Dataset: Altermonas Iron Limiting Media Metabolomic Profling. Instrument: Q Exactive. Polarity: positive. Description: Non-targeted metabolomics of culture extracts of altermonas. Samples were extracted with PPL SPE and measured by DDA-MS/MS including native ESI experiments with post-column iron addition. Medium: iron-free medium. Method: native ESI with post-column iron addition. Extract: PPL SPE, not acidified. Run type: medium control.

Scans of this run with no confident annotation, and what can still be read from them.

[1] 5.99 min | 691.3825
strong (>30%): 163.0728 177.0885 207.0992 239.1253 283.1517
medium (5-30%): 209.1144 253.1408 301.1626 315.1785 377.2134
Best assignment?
Candidate ion formulas, none certain: C39H56NaO9+ (96% of fragment height).

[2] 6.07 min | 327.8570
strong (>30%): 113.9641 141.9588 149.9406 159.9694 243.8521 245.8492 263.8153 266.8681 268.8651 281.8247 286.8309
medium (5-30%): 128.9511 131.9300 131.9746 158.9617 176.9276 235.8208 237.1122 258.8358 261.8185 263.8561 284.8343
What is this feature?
Likely inorganic or metal-containing ion.

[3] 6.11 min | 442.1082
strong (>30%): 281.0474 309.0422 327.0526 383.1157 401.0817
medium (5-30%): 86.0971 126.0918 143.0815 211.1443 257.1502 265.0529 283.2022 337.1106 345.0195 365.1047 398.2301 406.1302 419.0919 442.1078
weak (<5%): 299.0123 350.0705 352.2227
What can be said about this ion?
Low-mass fragments fit 143.0815 C6H11N2O2+, 126.0918 C7H12NO+, 86.0971 C5H12N+.

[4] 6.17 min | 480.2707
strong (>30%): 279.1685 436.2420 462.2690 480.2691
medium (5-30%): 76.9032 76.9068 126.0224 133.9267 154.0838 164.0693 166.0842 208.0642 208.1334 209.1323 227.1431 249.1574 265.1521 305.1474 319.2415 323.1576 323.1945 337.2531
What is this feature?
Best ion formula, uncertain: C22H39N3NaO7+. Another ion of the same compound would help confirm this.
Peaks: m/z 154.0838 C6H13NNaO2+; m/z 164.0693 C7H11NNaO2+; m/z 166.0842 C7H13NNaO2+; m/z 208.0642 C13H8N2O+•; m/z 208.1334 C12H18NO2+; m/z 209.1323 C16H17+; m/z 227.1431 C16H19O+; m/z 249.1574 C12H22N2NaO2+; m/z 265.1521 C12H22N2NaO3+; m/z 279.1685 C13H24N2NaO3+; m/z 305.1474 C14H22N2NaO4+; m/z 323.1576 C14H24N2NaO5+; m/z 323.1945 C15H28N2NaO4+; m/z 436.2420 C20H35N3NaO6+ loss of C2H4O; m/z 480.2691 C22H39N3NaO7+ precursor

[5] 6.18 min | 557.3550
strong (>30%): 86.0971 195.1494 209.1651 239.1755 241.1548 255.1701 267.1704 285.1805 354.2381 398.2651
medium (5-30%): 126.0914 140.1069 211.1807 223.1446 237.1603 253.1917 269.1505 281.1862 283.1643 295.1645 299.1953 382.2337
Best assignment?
Low-mass fragments fit 126.0914 C7H12NO+, 86.0971 C5H12N+. Commonly read as 86.0971 (leucine or isoleucine immonium), though other structures fit. Candidate ion formulas, none certain: C27H49N4O8+ (96% of fragment height).

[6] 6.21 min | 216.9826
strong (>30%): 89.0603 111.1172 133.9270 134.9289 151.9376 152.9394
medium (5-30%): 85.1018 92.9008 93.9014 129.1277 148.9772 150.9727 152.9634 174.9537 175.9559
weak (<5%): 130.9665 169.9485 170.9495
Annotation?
Likely inorganic or metal-containing ion.

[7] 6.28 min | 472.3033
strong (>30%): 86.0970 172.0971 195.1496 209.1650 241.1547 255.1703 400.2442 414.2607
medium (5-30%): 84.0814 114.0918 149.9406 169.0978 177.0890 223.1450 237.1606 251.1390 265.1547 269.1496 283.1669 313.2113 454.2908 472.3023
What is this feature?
Composition C26H43NNaO5+; not identified further. Another ion of the same compound would help confirm this.

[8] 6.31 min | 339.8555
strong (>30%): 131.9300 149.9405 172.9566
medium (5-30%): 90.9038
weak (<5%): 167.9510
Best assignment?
Likely inorganic or metal-containing ion.

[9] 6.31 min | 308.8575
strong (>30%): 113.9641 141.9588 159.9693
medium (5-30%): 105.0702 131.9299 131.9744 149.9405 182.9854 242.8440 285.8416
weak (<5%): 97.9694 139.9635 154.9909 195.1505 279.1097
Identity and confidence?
Likely inorganic or metal-containing ion.

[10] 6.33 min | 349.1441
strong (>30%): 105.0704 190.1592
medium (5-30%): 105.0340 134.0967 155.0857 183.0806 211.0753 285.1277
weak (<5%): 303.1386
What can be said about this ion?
Composition C22H21O4+; not identified further. Much of the strong signal is not assigned to this ion.

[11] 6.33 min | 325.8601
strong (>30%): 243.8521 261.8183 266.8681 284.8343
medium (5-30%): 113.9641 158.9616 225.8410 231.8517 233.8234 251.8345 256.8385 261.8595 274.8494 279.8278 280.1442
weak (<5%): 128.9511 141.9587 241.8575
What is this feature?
Likely inorganic or metal-containing ion.

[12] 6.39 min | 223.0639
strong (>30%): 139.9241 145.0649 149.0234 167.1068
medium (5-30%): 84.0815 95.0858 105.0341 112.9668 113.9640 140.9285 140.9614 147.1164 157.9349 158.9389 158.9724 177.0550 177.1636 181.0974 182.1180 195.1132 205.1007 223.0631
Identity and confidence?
Low-mass fragments fit 95.0858 C7H11+, 84.0815 C5H10N+.

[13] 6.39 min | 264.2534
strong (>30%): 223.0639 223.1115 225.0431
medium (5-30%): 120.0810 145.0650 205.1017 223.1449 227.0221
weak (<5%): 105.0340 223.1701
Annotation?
Likely siloxane background ion.

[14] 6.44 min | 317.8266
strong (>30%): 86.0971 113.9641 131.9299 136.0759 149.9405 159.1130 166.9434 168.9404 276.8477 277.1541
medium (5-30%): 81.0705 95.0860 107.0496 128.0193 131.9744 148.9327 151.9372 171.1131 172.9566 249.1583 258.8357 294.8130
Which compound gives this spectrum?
Likely inorganic or metal-containing ion.

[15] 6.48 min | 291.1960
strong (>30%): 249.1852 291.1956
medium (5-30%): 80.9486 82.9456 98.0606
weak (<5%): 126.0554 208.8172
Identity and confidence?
Best ion formula, uncertain: C18H27O3+. Another ion of the same compound would help confirm this.
Peaks: m/z 249.1852 C16H25O2+ loss of C2H2O; m/z 291.1956 C18H27O3+ precursor
